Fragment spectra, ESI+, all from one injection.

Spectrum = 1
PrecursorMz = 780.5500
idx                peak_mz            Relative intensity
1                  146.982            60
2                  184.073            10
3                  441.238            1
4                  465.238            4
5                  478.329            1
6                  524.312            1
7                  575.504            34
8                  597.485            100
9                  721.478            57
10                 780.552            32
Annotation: Fragment formulas: 721.478 C39H71NaO8P+, 575.504 C37H67O4+, 146.982 C2H5NaO4P+. Ion C42H80NNaO8P+, likely [M+Na]+ of C42H80NO8P; structure open. Class: Glycerophospholipids. Eluted at 19.3 min.

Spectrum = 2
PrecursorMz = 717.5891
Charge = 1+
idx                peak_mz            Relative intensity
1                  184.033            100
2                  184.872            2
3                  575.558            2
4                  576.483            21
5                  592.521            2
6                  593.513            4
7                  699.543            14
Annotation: Ion formula C40H82N2O6P+; adduct and structure open. This scan alone may not settle the call. Eluted at 19.3 min.

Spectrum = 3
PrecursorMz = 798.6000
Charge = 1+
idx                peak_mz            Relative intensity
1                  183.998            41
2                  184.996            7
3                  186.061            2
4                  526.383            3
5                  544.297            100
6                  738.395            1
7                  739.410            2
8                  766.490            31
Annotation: Ion formula probably C45H85NO8P+. This scan alone may not settle the call. Some main peaks are unassigned, so the spectrum may be mixed. Eluted at 19.3 min.

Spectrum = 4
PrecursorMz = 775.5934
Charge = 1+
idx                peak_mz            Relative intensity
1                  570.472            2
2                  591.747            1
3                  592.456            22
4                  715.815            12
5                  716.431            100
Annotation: Ion formula C42H84N2O8P+; adduct and structure open. This scan alone may not settle the call. Some main peaks are unassigned, so the spectrum may be mixed. Eluted at 19.4 min.

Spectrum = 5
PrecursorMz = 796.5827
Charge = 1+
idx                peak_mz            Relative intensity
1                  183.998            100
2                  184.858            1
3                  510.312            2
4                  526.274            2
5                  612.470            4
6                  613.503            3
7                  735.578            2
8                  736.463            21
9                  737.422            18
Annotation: Ion formula probably C45H83NO8P+. This scan alone may not settle the call. Some main peaks are unassigned, so the spectrum may be mixed. Eluted at 19.7 min.

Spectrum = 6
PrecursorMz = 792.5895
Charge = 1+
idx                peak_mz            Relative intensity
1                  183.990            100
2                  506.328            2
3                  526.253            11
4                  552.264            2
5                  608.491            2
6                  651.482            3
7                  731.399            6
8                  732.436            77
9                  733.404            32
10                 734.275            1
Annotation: Ion formula probably C46H83NO7P+. This scan alone may not settle the call. Some main peaks are unassigned, so the spectrum may be mixed. Eluted at 19.9 min.

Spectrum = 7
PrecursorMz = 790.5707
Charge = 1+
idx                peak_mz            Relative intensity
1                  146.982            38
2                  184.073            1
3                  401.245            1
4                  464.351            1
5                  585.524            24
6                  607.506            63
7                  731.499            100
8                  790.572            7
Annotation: Fragments: 731.499 C41H73NaO7P+, 585.524 C39H69O3+, 146.982 C2H5NaO4P+. Ion C44H82NNaO7P+, likely [M+Na]+ of C44H82NO7P; structure open. Class: Glycerophospholipids. Eluted at 19.9 min.

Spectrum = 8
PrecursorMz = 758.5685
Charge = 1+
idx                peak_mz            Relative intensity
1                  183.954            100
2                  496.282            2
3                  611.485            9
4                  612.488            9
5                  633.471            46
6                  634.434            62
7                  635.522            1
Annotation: Ion formula probably C42H81NO8P+. Eluted at 20.1 min.

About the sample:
Sample origin: Homo sapiens
Acquired on: LTQ Velos ETD
Study design: Plasma lipidomics (LC-MS/MS) of people in a rare undiagnosed disease network, their relatives and a reference population without known metabolic disease. The design supports comparing patient and family samples against reference individuals, with blanks and NIST plasma QCs monitoring data quality.
Run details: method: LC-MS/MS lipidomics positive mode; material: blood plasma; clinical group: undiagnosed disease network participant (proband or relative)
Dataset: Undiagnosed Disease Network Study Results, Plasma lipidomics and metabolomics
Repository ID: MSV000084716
